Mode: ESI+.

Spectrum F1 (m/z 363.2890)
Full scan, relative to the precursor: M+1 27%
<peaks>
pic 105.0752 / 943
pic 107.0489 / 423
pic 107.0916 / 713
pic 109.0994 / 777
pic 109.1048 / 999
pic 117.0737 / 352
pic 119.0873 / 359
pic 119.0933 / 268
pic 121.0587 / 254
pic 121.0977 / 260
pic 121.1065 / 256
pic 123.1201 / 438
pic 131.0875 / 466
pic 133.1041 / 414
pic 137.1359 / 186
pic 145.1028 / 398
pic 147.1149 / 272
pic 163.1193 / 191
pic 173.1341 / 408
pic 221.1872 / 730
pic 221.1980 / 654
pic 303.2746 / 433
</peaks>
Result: Ion formula probably C23H39O3+. Much of the strong signal is not assigned to this ion. Retention 2.6 min. CE 20.

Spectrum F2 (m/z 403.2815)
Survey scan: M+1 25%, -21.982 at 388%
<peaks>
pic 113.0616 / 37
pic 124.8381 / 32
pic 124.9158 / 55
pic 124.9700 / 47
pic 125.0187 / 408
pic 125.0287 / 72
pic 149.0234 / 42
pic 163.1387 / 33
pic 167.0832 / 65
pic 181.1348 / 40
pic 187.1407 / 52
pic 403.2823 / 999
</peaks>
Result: Ion formula probably C23H40NaO4+. Another ion of the same compound would help confirm this. Retention 2.6 min. CE 20.

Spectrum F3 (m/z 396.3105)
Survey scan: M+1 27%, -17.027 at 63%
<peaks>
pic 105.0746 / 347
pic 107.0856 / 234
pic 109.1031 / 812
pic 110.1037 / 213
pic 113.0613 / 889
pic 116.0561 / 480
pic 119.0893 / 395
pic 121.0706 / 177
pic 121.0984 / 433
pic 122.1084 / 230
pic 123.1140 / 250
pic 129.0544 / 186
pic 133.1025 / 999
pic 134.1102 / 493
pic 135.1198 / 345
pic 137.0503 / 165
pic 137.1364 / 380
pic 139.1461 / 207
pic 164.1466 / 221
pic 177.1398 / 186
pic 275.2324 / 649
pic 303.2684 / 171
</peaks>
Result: Ion formula probably C23H42NO4+. Much of the strong signal is not assigned to this ion. Retention 2.6 min. CE 20.

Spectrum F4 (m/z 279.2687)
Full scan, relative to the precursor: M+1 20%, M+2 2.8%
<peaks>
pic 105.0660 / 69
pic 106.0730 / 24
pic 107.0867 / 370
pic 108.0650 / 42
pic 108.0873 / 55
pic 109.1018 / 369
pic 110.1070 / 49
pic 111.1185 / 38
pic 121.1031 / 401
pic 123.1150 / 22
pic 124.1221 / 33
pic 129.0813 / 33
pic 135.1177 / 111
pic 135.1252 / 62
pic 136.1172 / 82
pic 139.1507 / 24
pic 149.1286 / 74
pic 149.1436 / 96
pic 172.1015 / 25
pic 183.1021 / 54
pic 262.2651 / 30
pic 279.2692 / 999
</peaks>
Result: Ion formula probably C19H35O+. Retention 2.6 min. CE 20.

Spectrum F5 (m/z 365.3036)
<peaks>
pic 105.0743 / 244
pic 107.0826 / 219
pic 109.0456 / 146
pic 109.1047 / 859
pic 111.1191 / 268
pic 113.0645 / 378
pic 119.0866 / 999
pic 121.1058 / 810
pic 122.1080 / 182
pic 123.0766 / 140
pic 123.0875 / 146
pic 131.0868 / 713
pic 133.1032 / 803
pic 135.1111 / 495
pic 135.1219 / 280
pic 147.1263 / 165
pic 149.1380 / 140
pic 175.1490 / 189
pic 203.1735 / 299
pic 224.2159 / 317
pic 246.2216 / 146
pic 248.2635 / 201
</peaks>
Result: Ion formula probably C23H41O3+. Much of the strong signal is not assigned to this ion. Retention 2.6 min. CE 20.

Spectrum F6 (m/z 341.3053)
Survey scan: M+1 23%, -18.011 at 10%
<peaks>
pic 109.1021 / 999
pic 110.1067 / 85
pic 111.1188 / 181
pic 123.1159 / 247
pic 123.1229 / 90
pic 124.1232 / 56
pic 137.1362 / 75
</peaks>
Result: Ion formula C21H41O3+; adduct and structure open. A better scan would help confirm this. Retention 2.7 min. CE 20.
Peaks: 109.1021 = C8H13+; 123.1159 = C9H15+

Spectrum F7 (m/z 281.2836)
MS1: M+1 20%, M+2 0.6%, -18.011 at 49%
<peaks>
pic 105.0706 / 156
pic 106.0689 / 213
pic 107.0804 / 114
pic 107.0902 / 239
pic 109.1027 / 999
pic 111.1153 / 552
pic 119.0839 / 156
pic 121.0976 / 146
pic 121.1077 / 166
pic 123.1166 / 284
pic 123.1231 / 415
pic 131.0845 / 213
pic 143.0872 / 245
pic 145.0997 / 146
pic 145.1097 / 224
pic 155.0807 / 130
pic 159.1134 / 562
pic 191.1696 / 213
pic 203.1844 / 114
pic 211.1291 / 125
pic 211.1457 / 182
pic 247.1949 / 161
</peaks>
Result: Low-mass fragments fit 123.1166 C9H15+. No confident formula. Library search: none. Retention 2.7 min. CE 20.

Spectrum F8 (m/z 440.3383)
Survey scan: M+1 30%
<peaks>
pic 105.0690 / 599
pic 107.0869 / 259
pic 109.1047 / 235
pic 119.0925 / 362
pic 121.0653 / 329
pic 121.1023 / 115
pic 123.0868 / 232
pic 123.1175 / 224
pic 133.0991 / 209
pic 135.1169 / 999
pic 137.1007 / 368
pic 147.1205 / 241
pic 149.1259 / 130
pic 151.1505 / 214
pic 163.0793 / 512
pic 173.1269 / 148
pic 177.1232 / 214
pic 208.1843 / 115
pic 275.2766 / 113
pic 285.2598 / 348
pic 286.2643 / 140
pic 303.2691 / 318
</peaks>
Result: Ion formula probably C25H46NO5+. Retention 2.7 min. CE 20.

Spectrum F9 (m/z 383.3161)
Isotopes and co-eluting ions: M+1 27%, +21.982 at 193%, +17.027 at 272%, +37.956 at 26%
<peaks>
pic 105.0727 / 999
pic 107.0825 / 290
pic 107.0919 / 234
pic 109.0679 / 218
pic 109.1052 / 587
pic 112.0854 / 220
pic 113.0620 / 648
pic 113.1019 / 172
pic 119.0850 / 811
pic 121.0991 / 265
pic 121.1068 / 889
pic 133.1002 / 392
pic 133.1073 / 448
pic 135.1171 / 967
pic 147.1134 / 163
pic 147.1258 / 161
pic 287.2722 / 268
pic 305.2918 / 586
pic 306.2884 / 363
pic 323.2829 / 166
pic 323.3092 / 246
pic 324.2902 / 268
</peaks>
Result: Ion formula probably C23H43O4+. Much of the strong signal is not assigned to this ion. Retention 2.7 min. CE 20.

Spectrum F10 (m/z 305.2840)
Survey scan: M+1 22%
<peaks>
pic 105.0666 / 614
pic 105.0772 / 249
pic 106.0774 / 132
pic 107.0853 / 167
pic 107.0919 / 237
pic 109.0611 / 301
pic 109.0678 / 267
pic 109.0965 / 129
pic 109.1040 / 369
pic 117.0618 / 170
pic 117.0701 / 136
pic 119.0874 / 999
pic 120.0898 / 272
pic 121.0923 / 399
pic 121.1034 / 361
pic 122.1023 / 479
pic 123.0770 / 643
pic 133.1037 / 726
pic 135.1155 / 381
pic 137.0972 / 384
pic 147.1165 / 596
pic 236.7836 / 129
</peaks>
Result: Ion formula C21H37O+; adduct and structure open. Possibly formed in the source. Much of the strong signal is not assigned to this ion. Retention 2.7 min. CE 20.

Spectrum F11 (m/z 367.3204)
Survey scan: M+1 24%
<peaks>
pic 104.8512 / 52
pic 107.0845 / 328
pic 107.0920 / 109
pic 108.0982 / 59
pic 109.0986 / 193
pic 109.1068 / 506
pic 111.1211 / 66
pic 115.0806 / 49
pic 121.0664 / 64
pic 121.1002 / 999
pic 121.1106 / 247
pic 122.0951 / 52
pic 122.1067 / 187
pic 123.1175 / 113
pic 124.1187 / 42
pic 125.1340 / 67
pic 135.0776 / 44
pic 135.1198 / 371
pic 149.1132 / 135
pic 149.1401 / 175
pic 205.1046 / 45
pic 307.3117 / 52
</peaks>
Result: Ion formula probably C23H43O3+. Much of the strong signal is not assigned to this ion. Retention 2.8 min. CE 20.

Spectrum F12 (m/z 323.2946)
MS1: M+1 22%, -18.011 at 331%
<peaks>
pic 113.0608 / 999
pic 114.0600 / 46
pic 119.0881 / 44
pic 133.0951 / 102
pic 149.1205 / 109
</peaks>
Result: Ion formula probably C21H39O2+. A better scan would help confirm this. Retention 2.9 min. CE 20.
Peaks: 113.0608 = C6H9O2+

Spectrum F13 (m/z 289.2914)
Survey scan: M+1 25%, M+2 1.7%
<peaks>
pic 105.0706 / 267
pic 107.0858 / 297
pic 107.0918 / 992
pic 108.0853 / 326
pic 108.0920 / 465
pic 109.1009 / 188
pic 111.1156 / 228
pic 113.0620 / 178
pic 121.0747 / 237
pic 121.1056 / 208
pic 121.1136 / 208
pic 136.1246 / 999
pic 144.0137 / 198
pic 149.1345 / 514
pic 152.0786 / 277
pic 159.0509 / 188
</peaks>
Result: Low-mass fragments fit 105.0706 C8H9+. No confident formula. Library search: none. Retention 2.9 min. CE 20.

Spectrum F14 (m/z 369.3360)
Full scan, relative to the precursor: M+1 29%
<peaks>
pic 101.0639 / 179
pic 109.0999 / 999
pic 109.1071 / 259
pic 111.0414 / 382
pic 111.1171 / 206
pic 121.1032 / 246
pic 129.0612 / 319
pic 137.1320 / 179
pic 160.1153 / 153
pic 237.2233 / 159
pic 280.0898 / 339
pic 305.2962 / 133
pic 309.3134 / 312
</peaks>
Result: Ion formula probably C23H45O3+. Much of the strong signal is not assigned to this ion. Retention 3.1 min. CE 20.

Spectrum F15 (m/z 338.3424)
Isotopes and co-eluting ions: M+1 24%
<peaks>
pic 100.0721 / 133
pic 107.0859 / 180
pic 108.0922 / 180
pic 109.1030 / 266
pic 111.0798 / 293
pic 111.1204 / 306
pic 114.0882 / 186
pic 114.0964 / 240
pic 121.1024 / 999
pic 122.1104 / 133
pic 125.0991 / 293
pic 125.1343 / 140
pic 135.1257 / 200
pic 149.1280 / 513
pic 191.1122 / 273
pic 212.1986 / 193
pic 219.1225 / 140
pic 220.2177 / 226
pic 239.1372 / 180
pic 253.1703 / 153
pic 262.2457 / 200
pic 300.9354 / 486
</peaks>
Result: Ion formula probably C22H44NO+. Much of the strong signal is not assigned to this ion. Retention 3.3 min. CE 20.

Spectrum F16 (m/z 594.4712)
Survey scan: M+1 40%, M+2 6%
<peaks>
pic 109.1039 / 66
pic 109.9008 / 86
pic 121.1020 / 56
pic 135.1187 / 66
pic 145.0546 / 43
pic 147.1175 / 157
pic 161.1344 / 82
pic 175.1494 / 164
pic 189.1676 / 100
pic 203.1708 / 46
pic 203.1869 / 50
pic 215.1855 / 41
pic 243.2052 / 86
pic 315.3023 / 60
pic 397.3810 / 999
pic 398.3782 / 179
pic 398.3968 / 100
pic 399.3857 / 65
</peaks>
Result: Tentatively Daucosterol, CCC(CCC(C)C1CCC2C3CC=C4CC(OC5OC(CO)C(O)C(O)C5O)CCC4(C)C3CCC12C)C(C)C or a related isomer (C35H60O6, [M+NH4]+). Class: Steroids and steroid derivatives. Retention 3.4 min. CE 20.
Peaks: 147.1175 = C11H15+; 175.1494 = C13H19+; 397.3810 = C29H49+; 398.3782 = C28H48N+; 398.3968 = C25H52NO2+

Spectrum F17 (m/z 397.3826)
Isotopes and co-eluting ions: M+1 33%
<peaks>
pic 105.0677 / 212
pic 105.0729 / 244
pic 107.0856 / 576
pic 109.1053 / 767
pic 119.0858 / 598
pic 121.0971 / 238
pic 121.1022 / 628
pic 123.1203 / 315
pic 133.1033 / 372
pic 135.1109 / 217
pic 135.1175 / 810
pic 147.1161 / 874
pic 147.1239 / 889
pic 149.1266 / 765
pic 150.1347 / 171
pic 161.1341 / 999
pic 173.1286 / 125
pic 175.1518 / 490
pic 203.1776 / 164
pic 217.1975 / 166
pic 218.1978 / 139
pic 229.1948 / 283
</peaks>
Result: Ion formula probably C29H49+. Possibly formed in the source. Much of the strong signal is not assigned to this ion. Retention 3.4 min. CE 20.

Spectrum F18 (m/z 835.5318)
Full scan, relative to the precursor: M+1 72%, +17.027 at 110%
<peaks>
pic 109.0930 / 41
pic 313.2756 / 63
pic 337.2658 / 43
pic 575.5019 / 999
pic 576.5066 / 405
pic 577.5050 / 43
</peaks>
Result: A weak lead: PI 34:2, C43H79O13P, [M+H]+. Retention 3.7 min. CE 20.
Peaks: 313.2756 = C19H37O3+; 575.5019 = C37H67O4+

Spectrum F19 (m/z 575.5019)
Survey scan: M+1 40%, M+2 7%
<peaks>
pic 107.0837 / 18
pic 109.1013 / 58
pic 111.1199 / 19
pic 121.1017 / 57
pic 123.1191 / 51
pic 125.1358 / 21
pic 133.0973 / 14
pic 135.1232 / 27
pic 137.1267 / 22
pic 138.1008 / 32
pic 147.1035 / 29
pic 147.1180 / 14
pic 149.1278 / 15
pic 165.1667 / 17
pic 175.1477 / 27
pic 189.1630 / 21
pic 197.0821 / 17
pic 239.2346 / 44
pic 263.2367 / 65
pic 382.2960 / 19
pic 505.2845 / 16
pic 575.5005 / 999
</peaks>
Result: Ion formula probably C37H67O4+. A better scan would help confirm this. Retention 3.7 min. CE 20.

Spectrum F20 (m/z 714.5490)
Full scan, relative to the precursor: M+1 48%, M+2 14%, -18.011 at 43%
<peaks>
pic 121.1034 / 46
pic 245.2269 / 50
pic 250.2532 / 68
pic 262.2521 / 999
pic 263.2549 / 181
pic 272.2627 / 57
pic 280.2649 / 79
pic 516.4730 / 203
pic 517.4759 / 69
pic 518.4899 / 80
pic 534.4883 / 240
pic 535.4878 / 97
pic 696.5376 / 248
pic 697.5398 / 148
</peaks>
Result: A weak lead: HexCer 34:2;O3, C40H75NO9, [M+H]+. Retention 3.8 min. CE 20.
Peaks: 245.2269 = C18H29+; 250.2532 = C17H32N+; 262.2521 = C18H32N+; 280.2649 = C18H34NO+; 518.4899 = C34H64NO2+; 534.4883 = C34H64NO3+; 535.4878 = C38H63O+; 696.5376 = C40H74NO8+ loss of H2O

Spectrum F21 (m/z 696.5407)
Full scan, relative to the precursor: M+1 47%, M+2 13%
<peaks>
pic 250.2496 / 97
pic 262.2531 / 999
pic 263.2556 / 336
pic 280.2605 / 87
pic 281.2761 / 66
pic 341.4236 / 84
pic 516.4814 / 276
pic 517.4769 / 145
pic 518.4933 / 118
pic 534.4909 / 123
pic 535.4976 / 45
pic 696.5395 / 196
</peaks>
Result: Ion C40H74NO8+, likely [M+H]+ of C40H73NO8; structure open. Class: Sphingolipids. A better scan would help confirm this. Retention 3.8 min. CE 20.
Peaks: 262.2531 = C18H32N+; 517.4769 = C38H61+; 518.4933 = C34H64NO2+; 534.4909 = C34H64NO3+; 696.5395 = C40H74NO8+ precursor

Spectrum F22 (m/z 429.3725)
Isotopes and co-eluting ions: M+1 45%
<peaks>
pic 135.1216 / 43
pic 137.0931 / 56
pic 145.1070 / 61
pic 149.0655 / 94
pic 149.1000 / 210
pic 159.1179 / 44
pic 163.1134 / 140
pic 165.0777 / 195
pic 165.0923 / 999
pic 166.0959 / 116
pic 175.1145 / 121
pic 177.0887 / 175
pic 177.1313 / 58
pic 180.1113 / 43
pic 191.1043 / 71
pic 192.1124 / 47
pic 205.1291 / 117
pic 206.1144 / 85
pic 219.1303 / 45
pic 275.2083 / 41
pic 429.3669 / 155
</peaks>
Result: Ion formula C29H49O2+; adduct and structure open. Retention 3.9 min. CE 20.

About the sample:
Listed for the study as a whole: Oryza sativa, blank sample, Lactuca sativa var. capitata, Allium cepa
Mass spectrometer: Waters Xevo G2 Q-Tof
Sample: tissue: seed; organism: Persea americana
Data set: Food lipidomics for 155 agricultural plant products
